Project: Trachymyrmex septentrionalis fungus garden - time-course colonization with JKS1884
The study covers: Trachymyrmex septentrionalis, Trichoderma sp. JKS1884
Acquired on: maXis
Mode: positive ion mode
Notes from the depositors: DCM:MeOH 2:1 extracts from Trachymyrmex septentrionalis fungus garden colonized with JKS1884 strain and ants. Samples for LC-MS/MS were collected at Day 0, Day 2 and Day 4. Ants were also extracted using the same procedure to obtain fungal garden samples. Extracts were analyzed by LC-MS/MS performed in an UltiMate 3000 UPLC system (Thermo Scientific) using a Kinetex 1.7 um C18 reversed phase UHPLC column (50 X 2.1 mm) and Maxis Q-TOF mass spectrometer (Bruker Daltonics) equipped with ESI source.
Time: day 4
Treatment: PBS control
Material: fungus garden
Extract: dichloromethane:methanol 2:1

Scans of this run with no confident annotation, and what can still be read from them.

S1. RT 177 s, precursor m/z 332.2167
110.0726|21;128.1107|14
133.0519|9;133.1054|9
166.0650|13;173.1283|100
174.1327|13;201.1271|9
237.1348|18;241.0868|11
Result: Tentative composition C15H30N3O5+. This scan alone may not settle the call.
Peak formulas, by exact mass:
- 173.1283 = C8H17N2O2+ loss of C7H13NO3
- 166.0650 = C12H8N+ loss of C3H22N2O5
- 110.0726 = C5H8N3+

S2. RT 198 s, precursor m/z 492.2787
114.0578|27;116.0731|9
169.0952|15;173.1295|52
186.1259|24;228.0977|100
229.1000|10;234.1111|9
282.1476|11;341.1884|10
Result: Likely formula C22H39N5O6 ([M+Na]+, ion C22H39N5NaO6+). This ion alone may not settle the call.
Peak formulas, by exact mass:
- 341.1884 = C20H25N2O3+ loss of C2H14N3NaO3
- 173.1295 = C8H17N2O2+
- 169.0952 = C6H14N2NaO2+

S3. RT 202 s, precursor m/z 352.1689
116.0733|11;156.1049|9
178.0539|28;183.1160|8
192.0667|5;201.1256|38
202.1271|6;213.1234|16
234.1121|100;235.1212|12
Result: Tentative formulas, best first: C17H26N3O3S+, score 0.14.

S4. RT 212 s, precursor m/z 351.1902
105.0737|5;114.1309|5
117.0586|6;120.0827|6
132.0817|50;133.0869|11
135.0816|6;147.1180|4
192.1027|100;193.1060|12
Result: Likely formula C18H26N2O5 ([M+H]+, ion C18H27N2O5+).
Possible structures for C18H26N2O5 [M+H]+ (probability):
- CC(C)CC(NC(=O)C(Cc1ccccc1)NCCC(=O)O)C(=O)O (37%)
- other (63%)
Peak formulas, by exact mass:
- 192.1027 = C11H14NO2+ loss of C7H13NO3
- 147.1180 = C11H15+
- 135.0816 = C9H11O+
- 132.0817 = C9H10N+

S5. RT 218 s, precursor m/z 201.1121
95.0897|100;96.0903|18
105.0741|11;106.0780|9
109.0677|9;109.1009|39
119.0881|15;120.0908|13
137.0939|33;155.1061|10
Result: Tentative composition C10H17O4+. This scan alone may not settle the call. Much of the strong signal is not assigned to this ion.

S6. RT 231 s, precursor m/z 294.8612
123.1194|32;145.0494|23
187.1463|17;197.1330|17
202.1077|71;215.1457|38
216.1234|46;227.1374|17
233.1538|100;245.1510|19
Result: Unassigned.

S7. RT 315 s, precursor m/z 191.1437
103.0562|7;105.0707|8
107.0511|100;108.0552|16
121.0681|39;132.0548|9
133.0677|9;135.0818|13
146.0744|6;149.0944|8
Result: The ion is C13H19O+. This scan alone may not settle the call. Much of the strong signal is not assigned to this ion.

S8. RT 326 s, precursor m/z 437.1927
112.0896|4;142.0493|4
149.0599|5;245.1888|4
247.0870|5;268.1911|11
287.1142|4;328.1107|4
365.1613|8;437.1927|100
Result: Tentative composition C24H30NaO6+. This ion alone may not settle the call.

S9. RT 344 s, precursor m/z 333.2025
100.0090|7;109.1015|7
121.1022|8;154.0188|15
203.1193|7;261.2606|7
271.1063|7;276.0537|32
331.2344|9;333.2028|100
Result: Tentative composition C18H30NaO4+. This ion alone may not settle the call.

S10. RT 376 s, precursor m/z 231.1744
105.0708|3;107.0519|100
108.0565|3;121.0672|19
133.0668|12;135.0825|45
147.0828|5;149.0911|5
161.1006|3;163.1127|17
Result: Tentative composition C16H23O+. This scan alone may not settle the call. Much of the strong signal is not assigned to this ion.

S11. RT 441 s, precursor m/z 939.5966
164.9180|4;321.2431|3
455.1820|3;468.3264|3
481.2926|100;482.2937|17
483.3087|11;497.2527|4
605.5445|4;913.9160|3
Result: Tentative composition C56H84NaO10+. This ion alone may not settle the call.

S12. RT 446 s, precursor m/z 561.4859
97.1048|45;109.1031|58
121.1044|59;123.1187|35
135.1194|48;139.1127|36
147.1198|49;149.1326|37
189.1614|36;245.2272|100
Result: The ion is C36H65O4+. This scan alone may not settle the call. Much of the strong signal is not assigned to this ion.

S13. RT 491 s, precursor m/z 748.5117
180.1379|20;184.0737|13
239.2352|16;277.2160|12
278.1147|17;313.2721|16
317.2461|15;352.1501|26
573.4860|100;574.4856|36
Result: Tentative composition C39H75NO10P+.
Peak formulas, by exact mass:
- 574.4856 = C36H64NO4+ loss of C3H11O6P
- 278.1147 = C11H21NO5P+
- 277.2160 = C18H29O2+
- 184.0737 = C5H15NO4P+

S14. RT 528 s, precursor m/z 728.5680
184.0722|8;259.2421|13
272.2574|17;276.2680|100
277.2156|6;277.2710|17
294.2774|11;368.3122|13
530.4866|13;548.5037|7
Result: Unassigned.

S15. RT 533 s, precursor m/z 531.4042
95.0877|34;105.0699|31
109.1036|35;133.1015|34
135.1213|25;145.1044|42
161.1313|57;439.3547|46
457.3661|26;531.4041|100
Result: Tentative composition C33H55O5+.
